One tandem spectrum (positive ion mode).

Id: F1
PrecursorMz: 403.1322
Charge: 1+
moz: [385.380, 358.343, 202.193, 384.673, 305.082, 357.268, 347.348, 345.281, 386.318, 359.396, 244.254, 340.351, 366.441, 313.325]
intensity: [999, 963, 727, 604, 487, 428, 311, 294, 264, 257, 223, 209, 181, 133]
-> Ion formula C14H24N2NaO10+; adduct and structure open. This ion alone may not settle the call. RT = 2.6 min

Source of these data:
Organism or sample type: Homo sapiens
MS platform: LTQ Orbitrap Velos
Sample: material: primary human airway epithelial cells; method: lipidomics LC-MS/MS positive mode, HSS T3 column, LTQ Orbitrap Velos; treatment: icMERS-CoV infection; time: 48 h
Study: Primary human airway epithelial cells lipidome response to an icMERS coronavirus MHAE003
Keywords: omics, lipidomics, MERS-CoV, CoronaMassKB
